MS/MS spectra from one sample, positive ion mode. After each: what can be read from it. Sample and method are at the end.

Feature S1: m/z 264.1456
[246.137, 100], [200.129, 62] C10H18NO3+ loss of CH2O2 + H2O, [228.124, 50] C11H18NO4+ loss of 2 H2O, [86.097, 38] C5H12N+, [132.104, 27], [218.142, 17], [247.140, 16], [145.074, 14], [114.092, 9] C6H12NO+, [131.058, 8], [219.144, 7], [87.031, 7], [201.133, 7], [182.123, 6], [229.131, 5], [85.028, 4] C4H5O2+
Likely formula C11H21NO6 ([M+H]+, ion C11H22NO6+). A better scan would help confirm this. Confidence 0.72. RT = 0.6 min

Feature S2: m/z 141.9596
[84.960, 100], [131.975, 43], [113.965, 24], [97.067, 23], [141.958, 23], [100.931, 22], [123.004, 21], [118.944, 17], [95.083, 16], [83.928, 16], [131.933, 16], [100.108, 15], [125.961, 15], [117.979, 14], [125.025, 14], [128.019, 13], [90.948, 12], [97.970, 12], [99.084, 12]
Tentative composition C4NO3S+. This ion alone may not settle the call. Some main peaks are unassigned, so the spectrum may be mixed. RT = 0.7 min

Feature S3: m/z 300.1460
[282.135, 100] C14H20NO5+ loss of H2O, [121.065, 94] C8H9O+, [283.141, 22], [300.144, 17] C14H22NO6+ (precursor), [122.069, 7], [197.024, 6], [222.130, 5], [99.044, 5] C5H7O2+, [97.032, 5], [87.064, 5], [162.073, 5], [93.070, 5] C7H9+, [156.033, 5], [283.198, 5], [110.069, 4], [178.037, 4] C5H8NO6+
Tentative composition C14H22NO6+. A better scan would help confirm this. Confidence 0.86. RT = 0.6 min

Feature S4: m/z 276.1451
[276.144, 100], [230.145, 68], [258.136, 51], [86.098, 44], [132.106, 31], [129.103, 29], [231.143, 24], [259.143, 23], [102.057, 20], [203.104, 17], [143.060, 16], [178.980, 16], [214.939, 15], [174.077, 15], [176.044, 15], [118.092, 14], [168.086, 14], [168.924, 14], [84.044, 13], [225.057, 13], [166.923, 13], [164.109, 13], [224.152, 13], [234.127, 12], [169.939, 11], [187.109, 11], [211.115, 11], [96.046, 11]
Composition C12H22NO6+; not identified further. A better scan would help confirm this. RT = 0.7 min

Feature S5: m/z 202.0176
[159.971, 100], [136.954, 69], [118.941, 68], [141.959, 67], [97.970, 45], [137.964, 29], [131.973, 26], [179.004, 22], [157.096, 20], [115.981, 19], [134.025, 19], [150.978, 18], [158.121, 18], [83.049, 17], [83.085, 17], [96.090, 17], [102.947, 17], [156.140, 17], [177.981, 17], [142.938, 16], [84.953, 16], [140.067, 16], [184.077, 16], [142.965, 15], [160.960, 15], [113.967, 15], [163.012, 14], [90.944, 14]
Precursor loses C3H6 to 159.971. No confident formula. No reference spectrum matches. RT = 0.9 min

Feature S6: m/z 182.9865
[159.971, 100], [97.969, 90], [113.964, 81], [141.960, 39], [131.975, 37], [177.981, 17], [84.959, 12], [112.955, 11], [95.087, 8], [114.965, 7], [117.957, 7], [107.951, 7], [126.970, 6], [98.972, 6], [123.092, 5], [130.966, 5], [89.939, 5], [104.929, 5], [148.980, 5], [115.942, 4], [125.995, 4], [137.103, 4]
Reads as inorganic or metal-containing ion. Confidence 0.80. RT = 0.7 min

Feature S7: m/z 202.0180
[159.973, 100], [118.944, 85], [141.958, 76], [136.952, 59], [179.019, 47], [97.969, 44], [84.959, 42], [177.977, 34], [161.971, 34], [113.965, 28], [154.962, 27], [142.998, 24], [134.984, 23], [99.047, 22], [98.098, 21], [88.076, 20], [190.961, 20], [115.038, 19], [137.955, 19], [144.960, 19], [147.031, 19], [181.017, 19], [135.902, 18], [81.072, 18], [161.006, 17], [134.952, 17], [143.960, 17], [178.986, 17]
No confident formula. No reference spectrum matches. RT = 0.7 min

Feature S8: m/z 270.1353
[121.065, 100] C8H9O+, [252.126, 30] C13H18NO4+ loss of H2O, [270.137, 27] C13H20NO5+ (precursor), [119.085, 14], [128.979, 11], [125.075, 11], [98.958, 10], [77.040, 10] C6H5+, [97.106, 9], [122.070, 8], [95.040, 8], [139.041, 8] C7H7O3+, [135.006, 8], [95.086, 7] C7H11+, [201.922, 7], [241.016, 7], [213.003, 7], [243.896, 6], [255.008, 6], [136.062, 6] C4H10NO4+, [103.055, 6] C8H7+, [181.012, 6], [255.149, 6], [149.014, 5], [219.021, 5]
Tentative composition C13H20NO5+. Confidence 0.56. RT = 0.8 min

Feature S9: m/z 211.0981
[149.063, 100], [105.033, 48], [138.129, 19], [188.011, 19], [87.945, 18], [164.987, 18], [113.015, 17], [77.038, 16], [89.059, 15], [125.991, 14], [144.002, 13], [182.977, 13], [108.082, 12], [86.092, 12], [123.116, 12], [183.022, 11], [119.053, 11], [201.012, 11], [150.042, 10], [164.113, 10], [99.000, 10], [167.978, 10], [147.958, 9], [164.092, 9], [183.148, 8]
Tentative composition C11H15O4+. A better scan would help confirm this. Some main peaks are unassigned, so the spectrum may be mixed. RT = 0.8 min

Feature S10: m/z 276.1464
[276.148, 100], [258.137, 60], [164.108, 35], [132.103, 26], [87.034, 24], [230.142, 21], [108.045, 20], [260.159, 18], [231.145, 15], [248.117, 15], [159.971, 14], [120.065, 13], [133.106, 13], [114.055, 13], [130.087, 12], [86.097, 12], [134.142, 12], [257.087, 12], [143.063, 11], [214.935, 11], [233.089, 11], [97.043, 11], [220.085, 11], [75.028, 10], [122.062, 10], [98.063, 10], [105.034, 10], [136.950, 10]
Tentative composition C12H22NO6+. A better scan would help confirm this. RT = 0.7 min

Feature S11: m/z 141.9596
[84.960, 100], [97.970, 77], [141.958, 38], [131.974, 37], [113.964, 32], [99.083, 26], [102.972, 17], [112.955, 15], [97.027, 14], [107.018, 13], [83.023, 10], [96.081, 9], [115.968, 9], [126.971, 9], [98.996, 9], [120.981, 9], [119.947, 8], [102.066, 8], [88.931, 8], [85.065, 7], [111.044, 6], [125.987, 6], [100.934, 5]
Reads as inorganic or metal-containing ion. Confidence 0.80. RT = 0.6 min

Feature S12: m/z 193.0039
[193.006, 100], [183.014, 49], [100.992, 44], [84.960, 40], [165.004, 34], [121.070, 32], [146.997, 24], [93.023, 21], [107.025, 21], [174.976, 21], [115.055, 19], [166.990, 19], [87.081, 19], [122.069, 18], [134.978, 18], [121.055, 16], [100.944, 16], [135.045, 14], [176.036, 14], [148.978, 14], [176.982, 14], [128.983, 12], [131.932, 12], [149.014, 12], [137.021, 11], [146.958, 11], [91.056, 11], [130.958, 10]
Precursor loses CO2 to 149.014. No confident formula. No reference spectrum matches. RT = 0.8 min

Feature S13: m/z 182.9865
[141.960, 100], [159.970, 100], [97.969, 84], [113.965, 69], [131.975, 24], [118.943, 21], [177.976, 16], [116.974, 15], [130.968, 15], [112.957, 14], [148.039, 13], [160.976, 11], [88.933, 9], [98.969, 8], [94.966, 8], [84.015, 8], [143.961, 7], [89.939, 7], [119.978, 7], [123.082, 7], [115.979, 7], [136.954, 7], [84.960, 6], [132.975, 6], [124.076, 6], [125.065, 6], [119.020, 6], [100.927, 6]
Reads as inorganic or metal-containing ion. Confidence 0.80. RT = 0.6 min

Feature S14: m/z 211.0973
[149.061, 100] C9H9O2+ loss of C2H6O2, [105.034, 58] C7H5O+, [99.003, 13], [154.077, 10], [127.001, 9], [195.105, 8], [211.099, 8] C11H15O4+ (precursor), [198.095, 8], [139.088, 8], [188.078, 7], [168.077, 7], [108.988, 7], [121.064, 6], [84.953, 6], [97.064, 6] C6H9O+, [172.037, 6], [173.989, 6], [183.148, 6], [102.972, 6], [193.006, 6], [109.101, 6] C8H13+, [86.096, 6], [177.960, 5], [135.080, 5], [153.049, 5], [175.001, 5], [188.006, 4], [129.945, 4]
Likely formula C11H14O4 ([M+H]+, ion C11H15O4+). Confidence 0.82. RT = 0.8 min.
Structure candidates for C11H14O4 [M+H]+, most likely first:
2-(2-Hydroxyethoxy)ethyl benzoate, O=C(OCCOCCO)c1ccccc1 0.39
none of these 0.61

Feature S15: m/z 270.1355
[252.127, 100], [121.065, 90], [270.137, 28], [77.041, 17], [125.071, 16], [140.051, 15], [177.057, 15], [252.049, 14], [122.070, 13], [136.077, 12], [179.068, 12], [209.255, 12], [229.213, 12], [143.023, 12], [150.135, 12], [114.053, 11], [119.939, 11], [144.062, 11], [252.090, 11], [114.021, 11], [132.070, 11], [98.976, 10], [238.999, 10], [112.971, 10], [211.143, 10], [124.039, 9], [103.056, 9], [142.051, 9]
Tentative composition C13H20NO5+. A better scan would help confirm this. RT = 0.8 min

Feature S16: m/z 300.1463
[282.135, 100] C14H20NO5+ loss of H2O, [121.065, 96] C8H9O+, [300.144, 32] C14H22NO6+ (precursor), [283.138, 22], [264.127, 9] C14H18NO4+ loss of 2 H2O, [93.073, 7], [122.068, 7], [150.097, 7], [105.066, 6], [264.098, 6], [91.063, 5], [214.004, 5], [142.982, 5], [166.869, 4]
Tentative composition C14H22NO6+. A better scan would help confirm this. Confidence 0.86. RT = 0.6 min

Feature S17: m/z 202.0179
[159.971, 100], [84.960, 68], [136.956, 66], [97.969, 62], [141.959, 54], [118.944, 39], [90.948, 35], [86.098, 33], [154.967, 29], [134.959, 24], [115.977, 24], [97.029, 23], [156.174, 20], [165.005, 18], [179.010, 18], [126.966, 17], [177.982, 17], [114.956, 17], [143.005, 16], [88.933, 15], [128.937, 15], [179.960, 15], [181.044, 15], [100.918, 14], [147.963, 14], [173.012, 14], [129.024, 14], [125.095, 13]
Precursor loses C3H6 to 159.971. No confident formula. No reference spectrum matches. RT = 0.8 min

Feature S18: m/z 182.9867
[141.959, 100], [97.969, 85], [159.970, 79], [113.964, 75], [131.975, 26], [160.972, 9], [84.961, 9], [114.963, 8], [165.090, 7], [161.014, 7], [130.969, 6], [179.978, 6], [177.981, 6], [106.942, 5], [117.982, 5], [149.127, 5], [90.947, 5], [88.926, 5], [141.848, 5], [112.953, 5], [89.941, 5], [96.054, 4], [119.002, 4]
Reads as inorganic or metal-containing ion. Confidence 0.80. RT = 0.7 min

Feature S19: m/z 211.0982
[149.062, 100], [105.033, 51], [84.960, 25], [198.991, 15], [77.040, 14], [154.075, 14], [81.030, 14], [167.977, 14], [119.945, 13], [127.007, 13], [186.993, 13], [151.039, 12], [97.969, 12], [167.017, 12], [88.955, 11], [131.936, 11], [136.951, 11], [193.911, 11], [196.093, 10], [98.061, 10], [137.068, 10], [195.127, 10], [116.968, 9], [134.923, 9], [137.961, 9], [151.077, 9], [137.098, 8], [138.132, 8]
Likely formula C11H14O4 ([M+H]+, ion C11H15O4+). RT = 0.8 min

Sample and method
Source: Homo sapiens
Instrument: maXis
Preparation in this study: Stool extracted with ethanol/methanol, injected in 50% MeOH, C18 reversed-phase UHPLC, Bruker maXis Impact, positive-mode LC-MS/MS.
Clinical group: rotavirus vaccine responder
Material: stool
Recent antibiotic use: <1 week
Extract: ethanol extraction
Title: CMI - UVA Fecal Metabolomics 10.11.2018
Keywords: CMI, GNPS, Fecal, Metabolomics
